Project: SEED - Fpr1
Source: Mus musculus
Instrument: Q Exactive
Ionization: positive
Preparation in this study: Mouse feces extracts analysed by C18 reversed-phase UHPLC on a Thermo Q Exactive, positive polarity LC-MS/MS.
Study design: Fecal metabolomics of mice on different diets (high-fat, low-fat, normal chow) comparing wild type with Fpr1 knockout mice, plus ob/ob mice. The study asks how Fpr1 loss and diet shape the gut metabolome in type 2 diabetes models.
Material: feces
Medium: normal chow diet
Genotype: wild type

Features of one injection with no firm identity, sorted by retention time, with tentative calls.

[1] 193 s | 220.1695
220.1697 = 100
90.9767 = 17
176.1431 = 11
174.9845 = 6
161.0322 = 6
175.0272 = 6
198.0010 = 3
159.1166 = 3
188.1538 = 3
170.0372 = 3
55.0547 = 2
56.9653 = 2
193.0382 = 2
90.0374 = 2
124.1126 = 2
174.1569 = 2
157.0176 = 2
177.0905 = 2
Ion formula probably C14H22NO+.

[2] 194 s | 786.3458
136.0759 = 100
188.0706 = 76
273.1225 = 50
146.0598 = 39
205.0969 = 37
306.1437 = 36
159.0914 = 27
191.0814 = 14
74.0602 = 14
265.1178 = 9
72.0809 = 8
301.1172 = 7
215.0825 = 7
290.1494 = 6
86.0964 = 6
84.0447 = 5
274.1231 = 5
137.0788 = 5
By mass alone: 159.0914 C10H11N2+, 136.0759 C8H10NO+, 86.0964 C5H12N+, 84.0447 C4H6NO+, 74.0602 C3H8NO+, 72.0809 C4H10N+. Often a marker: 159.0914 (tryptophan immonium), 136.0759 (tyrosine immonium); isomers are possible.

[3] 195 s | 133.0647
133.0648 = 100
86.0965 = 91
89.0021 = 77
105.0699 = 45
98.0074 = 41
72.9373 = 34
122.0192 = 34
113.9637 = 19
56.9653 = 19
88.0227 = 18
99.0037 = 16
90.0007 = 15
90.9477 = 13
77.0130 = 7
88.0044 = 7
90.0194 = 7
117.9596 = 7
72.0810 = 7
Losses from the precursor: CO to 105.0699. By mass alone: 105.0699 C8H9+, 86.0965 C5H12N+, 72.0810 C4H10N+. Often a marker: 86.0965 (leucine or isoleucine immonium); isomers are possible.

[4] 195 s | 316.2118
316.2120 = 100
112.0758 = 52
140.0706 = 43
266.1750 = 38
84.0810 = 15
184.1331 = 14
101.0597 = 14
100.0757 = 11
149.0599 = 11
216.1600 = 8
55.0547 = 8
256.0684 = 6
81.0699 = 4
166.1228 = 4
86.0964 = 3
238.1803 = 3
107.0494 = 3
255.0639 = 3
C16H30NO5+; most likely C16H29NO5 as [M+H]+. No structure assigned.
Peaks:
  316.2120 C16H30NO5+ precursor
  266.1750 C15H24NO3+
  238.1803 C14H24NO2+
  216.1600 C11H22NO3+
  184.1331 C10H18NO2+
  166.1228 C10H16NO+
  149.0599 C9H9O2+
  140.0706 C7H10NO2+
  112.0758 C6H10NO+
  107.0494 C7H7O+
  101.0597 C5H9O2+
  100.0757 C5H10NO+
  86.0964 C5H12N+
  84.0810 C5H10N+
  81.0699 C6H9+
  55.0547 C4H7+

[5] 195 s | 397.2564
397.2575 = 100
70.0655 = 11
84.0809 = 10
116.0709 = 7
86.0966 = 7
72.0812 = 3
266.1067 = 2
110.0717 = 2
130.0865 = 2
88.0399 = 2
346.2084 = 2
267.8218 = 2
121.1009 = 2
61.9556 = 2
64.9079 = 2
By mass alone: 130.0865 C6H12NO2+, 121.1009 C9H13+, 116.0709 C5H10NO2+, 88.0399 C3H6NO2+, 86.0966 C5H12N+, 84.0809 C5H10N+, 72.0812 C4H10N+, 70.0655 C4H8N+. Often a marker: 86.0966 (leucine or isoleucine immonium), 84.0809 (lysine or pipecolate immonium), 70.0655 (proline immonium); isomers are possible.

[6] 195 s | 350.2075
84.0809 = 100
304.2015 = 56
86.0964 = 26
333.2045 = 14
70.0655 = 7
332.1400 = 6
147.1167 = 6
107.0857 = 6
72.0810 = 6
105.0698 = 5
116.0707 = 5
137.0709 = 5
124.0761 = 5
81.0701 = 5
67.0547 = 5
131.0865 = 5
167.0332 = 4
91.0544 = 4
Ion formula probably C18H28N3O4+. A better scan would help confirm this.
Peaks:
  333.2045 C18H27N3O3+•
  304.2015 C17H26N3O2+
  167.0332 C8H7O4+
  147.1167 C11H15+
  137.0709 C7H9N2O+
  131.0865 C10H11+
  124.0761 C7H10NO+
  116.0707 C5H10NO2+
  107.0857 C8H11+
  105.0698 C8H9+
  91.0544 C7H7+
  86.0964 C5H12N+
  84.0809 C5H10N+
  81.0701 C6H9+
  72.0810 C4H10N+
  70.0655 C4H8N+
  67.0547 C5H7+

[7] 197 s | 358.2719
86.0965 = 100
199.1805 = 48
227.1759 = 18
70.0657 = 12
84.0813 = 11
C18H36N3O4+; most likely C18H35N3O4 as [M+H]+. No structure assigned.
Peaks:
  227.1759 C12H23N2O2+
  199.1805 C11H23N2O+
  86.0965 C5H12N+
  84.0813 C5H10N+
  70.0657 C4H8N+
Possible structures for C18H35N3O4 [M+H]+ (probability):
  Leu-leu-leu, CC(C)CC(N)C(=O)NC(CC(C)C)C(=O)NC(CC(C)C)C(=O)O 15%
  Ile-Ile-Ile, CCC(C)C(N)C(=O)NC(C(=O)NC(C(=O)O)C(C)CC)C(C)CC 4%
  none of these 81%

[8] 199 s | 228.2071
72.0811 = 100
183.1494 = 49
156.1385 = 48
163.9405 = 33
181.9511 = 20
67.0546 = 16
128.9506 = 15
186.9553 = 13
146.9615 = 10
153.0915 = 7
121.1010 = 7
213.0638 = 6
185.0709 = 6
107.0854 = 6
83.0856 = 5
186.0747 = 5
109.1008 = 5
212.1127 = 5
Ion formula probably C12H26N3O+. A better scan would help confirm this.
Peaks:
  183.1494 C10H19N2O+
  156.1385 C9H18NO+
  121.1010 C9H13+
  109.1008 C8H13+
  107.0854 C8H11+
  83.0856 C6H11+
  72.0811 C4H10N+
  67.0546 C5H7+

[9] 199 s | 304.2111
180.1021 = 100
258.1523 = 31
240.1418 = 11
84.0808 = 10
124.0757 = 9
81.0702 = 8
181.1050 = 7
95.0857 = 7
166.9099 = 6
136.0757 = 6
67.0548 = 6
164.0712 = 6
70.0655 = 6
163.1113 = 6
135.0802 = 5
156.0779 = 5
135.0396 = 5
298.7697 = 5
Ion formula probably C15H30NO5+. This spectrum alone may not be enough to confirm it. Much of the strong signal is not assigned to this ion.

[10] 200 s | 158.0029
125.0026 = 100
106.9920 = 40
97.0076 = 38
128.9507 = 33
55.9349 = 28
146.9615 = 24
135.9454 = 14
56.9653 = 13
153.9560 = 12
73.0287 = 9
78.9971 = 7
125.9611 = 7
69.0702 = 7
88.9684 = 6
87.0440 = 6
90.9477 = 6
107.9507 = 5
No confident match or formula.

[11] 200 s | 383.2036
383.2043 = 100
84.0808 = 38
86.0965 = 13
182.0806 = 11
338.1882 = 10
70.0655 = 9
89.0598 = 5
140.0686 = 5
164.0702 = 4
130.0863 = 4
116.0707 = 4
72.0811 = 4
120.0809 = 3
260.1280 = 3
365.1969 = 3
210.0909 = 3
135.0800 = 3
By mass alone: 120.0809 C8H10N+, 116.0707 C5H10NO2+, 89.0598 C4H9O2+, 86.0965 C5H12N+, 84.0808 C5H10N+, 72.0811 C4H10N+, 70.0655 C4H8N+. Often a marker: 86.0965 (leucine or isoleucine immonium), 84.0808 (lysine or pipecolate immonium), 70.0655 (proline immonium); isomers are possible.

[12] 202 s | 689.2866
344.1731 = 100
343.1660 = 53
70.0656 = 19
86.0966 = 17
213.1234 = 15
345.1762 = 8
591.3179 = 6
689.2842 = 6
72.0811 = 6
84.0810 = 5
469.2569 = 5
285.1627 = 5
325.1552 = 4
By mass alone: 86.0966 C5H12N+, 84.0810 C5H10N+, 72.0811 C4H10N+, 70.0656 C4H8N+. Often a marker: 86.0966 (leucine or isoleucine immonium), 70.0656 (proline immonium); isomers are possible.

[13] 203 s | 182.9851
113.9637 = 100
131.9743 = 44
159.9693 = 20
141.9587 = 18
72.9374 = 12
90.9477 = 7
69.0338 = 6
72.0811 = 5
Reads as inorganic or metal-containing ion.

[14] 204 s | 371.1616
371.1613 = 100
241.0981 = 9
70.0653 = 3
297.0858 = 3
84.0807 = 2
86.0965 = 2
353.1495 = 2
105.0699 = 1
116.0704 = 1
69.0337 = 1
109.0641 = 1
By mass alone: 116.0704 C5H10NO2+, 105.0699 C8H9+, 86.0965 C5H12N+, 84.0807 C5H10N+, 70.0653 C4H8N+, 69.0337 C4H5O+. Often a marker: 86.0965 (leucine or isoleucine immonium), 84.0807 (lysine or pipecolate immonium), 70.0653 (proline immonium); isomers are possible. Tentative formulas, best first: C20H23N2O5+, score 0.24.

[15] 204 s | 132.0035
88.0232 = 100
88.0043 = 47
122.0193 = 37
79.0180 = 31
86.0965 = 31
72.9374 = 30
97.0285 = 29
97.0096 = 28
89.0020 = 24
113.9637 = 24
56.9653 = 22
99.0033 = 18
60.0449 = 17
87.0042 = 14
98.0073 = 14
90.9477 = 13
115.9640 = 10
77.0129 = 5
Unknown.

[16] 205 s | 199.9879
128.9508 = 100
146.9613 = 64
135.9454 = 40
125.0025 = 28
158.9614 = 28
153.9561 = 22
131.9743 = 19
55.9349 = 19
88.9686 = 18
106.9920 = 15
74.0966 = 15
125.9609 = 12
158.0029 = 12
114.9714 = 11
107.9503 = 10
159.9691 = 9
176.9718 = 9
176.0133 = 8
Reads as inorganic or metal-containing ion.

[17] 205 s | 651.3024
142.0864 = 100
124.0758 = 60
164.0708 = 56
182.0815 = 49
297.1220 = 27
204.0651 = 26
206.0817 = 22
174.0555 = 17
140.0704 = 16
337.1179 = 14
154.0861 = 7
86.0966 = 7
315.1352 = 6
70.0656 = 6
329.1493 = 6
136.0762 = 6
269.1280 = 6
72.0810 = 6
C34H43N4O9+; most likely C34H42N4O9 as [M+H]+. No structure assigned. A better scan would help confirm this.
Peaks:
  337.1179 C19H17N2O4+
  329.1493 C18H21N2O4+
  315.1352 C17H19N2O4+
  297.1220 C17H17N2O3+
  269.1280 C16H17N2O2+
  206.0817 C11H12NO3+
  204.0651 C11H10NO3+
  182.0815 C9H12NO3+
  174.0555 C10H8NO2+
  164.0708 C9H10NO2+
  154.0861 C8H12NO2+
  142.0864 C7H12NO2+
  140.0704 C7H10NO2+
  136.0762 C8H10NO+
  124.0758 C7H10NO+
  86.0966 C5H12N+
  72.0810 C4H10N+
  70.0656 C4H8N+

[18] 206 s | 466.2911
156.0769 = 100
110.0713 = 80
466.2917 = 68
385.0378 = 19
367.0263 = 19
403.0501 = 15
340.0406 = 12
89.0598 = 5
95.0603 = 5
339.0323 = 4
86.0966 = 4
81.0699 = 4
C24H40N3O6+; most likely C24H39N3O6 as [M+H]+. No structure assigned. Class: Carboxylic acids and derivatives.
Peaks:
  466.2917 C24H40N3O6+ precursor
  156.0769 C6H10N3O2+
  110.0713 C5H8N3+
  95.0603 C5H7N2+
  86.0966 C5H12N+
  81.0699 C6H9+

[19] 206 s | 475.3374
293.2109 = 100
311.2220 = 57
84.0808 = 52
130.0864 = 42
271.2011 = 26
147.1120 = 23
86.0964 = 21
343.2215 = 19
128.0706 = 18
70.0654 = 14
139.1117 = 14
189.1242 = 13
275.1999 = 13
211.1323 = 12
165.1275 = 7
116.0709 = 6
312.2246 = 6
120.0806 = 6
Ion formula probably C24H47N2O7+.
Peaks:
  343.2215 C17H31N2O5+
  311.2220 C18H31O4+
  271.2011 C14H27N2O3+
  211.1323 C12H19O3+
  189.1242 C8H17N2O3+
  165.1275 C11H17O+
  147.1120 C6H15N2O2+
  139.1117 C9H15O+
  130.0864 C6H12NO2+
  128.0706 C6H10NO2+
  120.0806 C8H10N+
  116.0709 C5H10NO2+
  86.0964 C5H12N+
  84.0808 C5H10N+
  70.0654 C4H8N+

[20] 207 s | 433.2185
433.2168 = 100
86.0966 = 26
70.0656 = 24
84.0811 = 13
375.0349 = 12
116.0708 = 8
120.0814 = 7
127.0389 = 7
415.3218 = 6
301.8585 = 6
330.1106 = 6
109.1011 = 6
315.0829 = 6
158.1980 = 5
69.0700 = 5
By mass alone: 120.0814 C8H10N+, 116.0708 C5H10NO2+, 109.1011 C8H13+, 86.0966 C5H12N+, 84.0811 C5H10N+, 70.0656 C4H8N+, 69.0700 C5H9+. Often a marker: 120.0814 (phenylalanine immonium), 86.0966 (leucine or isoleucine immonium), 84.0811 (lysine or pipecolate immonium); isomers are possible.

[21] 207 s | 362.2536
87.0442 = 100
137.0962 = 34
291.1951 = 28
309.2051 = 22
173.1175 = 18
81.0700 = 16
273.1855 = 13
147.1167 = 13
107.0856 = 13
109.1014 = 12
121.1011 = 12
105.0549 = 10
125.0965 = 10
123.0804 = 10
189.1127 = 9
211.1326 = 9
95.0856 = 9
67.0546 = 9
Tentatively delta14-9-PhytoF, CCC(O)C=CC(O)C1CC(O)C(CCCCCCCC(=O)O)O1 or a related isomer (C18H32O6, [M+NH4]+).
Peaks:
  309.2051 C18H29O4+
  291.1951 C18H27O3+
  273.1855 C18H25O2+
  189.1127 C9H17O4+
  173.1175 C9H17O3+
  147.1167 C11H15+
  137.0962 C9H13O+
  125.0965 C8H13O+
  123.0804 C8H11O+
  121.1011 C9H13+
  109.1014 C8H13+
  107.0856 C8H11+
  105.0549 C4H9O3+
  95.0856 C7H11+
  87.0442 C4H7O2+
  81.0700 C6H9+
  67.0546 C5H7+
Possible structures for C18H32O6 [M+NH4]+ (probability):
  delta14-10-PhytoF, CCC(O)C=CC1OC(C(O)CCCCCCCC(=O)O)CC1O 13%
  delta14-9-PhytoF, CCC(O)C=CC(O)C1CC(O)C(CCCCCCCC(=O)O)O1 9%
  delta10-13-PhytoF, CCC1OC(C(O)C=CC(O)CCCCCCCC(=O)O)CC1O 4%
  FA 18:2+4O, CCC(O)C1CC(O)C(C=CC(O)CCCCCCCC(=O)O)O1 4%
  none of these 70%

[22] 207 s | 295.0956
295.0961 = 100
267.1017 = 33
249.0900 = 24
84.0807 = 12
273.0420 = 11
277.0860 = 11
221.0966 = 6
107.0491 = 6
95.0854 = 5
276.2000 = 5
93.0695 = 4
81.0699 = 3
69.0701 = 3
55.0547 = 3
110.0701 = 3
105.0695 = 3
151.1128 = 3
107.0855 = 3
Losses from the precursor: H2O to 277.0860, CO to 267.1017, CH2O2 to 249.0900, C2H2O3 to 221.0966. By mass alone: 107.0855 C8H11+, 105.0695 C8H9+, 95.0854 C7H11+, 93.0695 C7H9+, 84.0807 C5H10N+, 81.0699 C6H9+, 69.0701 C5H9+, 55.0547 C4H7+. Often a marker: 84.0807 (lysine or pipecolate immonium); isomers are possible. Tentative formulas, best first: C10H19N2O6S+, score 0.21.

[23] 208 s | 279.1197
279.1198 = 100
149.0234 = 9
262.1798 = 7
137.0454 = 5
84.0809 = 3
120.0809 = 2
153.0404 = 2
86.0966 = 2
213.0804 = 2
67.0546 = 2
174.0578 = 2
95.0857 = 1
By mass alone: 95.0857 C7H11+, 86.0966 C5H12N+, 84.0809 C5H10N+, 67.0546 C5H7+. Often a marker: 86.0966 (leucine or isoleucine immonium), 84.0809 (lysine or pipecolate immonium); isomers are possible.

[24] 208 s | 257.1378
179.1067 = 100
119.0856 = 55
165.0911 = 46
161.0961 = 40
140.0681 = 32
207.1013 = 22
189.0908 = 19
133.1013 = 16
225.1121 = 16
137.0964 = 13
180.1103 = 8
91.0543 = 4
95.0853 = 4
C13H21O5+; most likely C13H20O5 as [M+H]+. No structure assigned.
Peaks:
  225.1121 C12H17O4+
  207.1013 C12H15O3+
  189.0908 C12H13O2+
  179.1067 C11H15O2+
  165.0911 C10H13O2+
  161.0961 C11H13O+
  137.0964 C9H13O+
  133.1013 C10H13+
  119.0856 C9H11+
  95.0853 C7H11+
  91.0543 C7H7+

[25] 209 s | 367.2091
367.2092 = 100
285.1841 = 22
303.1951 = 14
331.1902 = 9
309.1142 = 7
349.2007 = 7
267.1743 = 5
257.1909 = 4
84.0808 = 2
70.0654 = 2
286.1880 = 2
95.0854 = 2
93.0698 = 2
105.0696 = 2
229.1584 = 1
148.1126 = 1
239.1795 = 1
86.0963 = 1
By mass alone: 148.1126 C10H14N+, 105.0696 C8H9+, 95.0854 C7H11+, 93.0698 C7H9+, 86.0963 C5H12N+, 84.0808 C5H10N+, 70.0654 C4H8N+.
